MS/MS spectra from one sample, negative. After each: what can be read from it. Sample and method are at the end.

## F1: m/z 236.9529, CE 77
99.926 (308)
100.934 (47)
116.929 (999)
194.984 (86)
Likely inorganic or metal-containing ion. A better scan would help confirm this. Retention time: 1085 s.

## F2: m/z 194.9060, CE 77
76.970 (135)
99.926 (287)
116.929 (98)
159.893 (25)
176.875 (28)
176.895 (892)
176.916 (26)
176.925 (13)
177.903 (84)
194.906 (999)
Likely inorganic or metal-containing ion. Retention time: 1083 s.

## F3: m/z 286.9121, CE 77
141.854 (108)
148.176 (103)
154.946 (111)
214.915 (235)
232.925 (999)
Likely inorganic or metal-containing ion. A better scan would help confirm this. Retention time: 1083 s.

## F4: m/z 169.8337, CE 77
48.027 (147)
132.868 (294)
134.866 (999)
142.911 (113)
Likely inorganic or metal-containing ion. Retention time: 1083 s.

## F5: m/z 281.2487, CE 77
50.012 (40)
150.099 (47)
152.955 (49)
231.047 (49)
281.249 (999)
Ion formula C18H33O2-; adduct and structure open. Retention time: 1085 s.

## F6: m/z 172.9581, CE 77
51.898 (26)
54.075 (25)
59.023 (24)
76.970 (301) [CHO2S- (loss of CH4O3S)]
154.948 (999) [C2H3O4S2- (loss of H2O)]
172.959 (67) [C2H5O5S2- (precursor)]
Ion formula probably C2H5O5S2-. Retention time: 1081 s.

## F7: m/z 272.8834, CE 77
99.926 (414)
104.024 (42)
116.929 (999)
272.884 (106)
Likely inorganic or metal-containing ion. A better scan would help confirm this. Retention time: 1082 s.

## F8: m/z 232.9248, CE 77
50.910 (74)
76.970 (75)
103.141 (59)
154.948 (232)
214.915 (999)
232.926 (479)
Likely inorganic or metal-containing ion. Retention time: 1084 s.

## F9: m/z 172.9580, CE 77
41.963 (28)
54.945 (25)
76.970 (217) [CHO2S- (loss of CH4O3S)]
102.856 (26)
136.938 (37)
154.948 (999) [C2H3O4S2- (loss of H2O)]
172.959 (62) [C2H5O5S2- (precursor)]
Ion formula probably C2H5O5S2-. A better scan would help confirm this. Retention time: 1084 s.

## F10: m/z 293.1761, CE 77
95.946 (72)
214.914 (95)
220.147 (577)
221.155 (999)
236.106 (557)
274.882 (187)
Candidate ion formulas, none certain: C17H25O4-, score 0.84. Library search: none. Retention time: 1082 s.

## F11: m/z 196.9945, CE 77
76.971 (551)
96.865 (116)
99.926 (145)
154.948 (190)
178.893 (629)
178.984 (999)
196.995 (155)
Likely inorganic or metal-containing ion. Retention time: 1084 s.

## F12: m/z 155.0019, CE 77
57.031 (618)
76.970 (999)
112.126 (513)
Ion formula probably C3H7O5S-. Retention time: 1080 s.

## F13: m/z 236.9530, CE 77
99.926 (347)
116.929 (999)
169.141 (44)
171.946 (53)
Likely inorganic or metal-containing ion. A better scan would help confirm this. Retention time: 1081 s.

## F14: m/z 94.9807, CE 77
62.989 (72)
76.970 (999) [CHO2S- (loss of H2O)]
94.981 (498) [CH3O3S- (precursor)]
Ion formula CH3O3S-; adduct and structure open. A better scan would help confirm this. Retention time: 1083 s.
Ranked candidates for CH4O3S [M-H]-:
  Methanesulfonic acid, CS(=O)(=O)O 0.26
  C=S(=O)(O)O 0.06
  hydroxymethanesulfinic acid, O=S(O)CO 0.03
  not listed 0.65

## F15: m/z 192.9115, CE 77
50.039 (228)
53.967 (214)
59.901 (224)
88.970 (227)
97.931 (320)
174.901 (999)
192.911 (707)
Likely inorganic or metal-containing ion. Retention time: 1086 s.

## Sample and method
Organism: Escherichia coli
Acquired on: Thermo Orbitrap Exploris 240
Strain: clinical isolate
Dose: 4x MIC
Material: bacterial cell pellet
Time: 2 h
Dataset: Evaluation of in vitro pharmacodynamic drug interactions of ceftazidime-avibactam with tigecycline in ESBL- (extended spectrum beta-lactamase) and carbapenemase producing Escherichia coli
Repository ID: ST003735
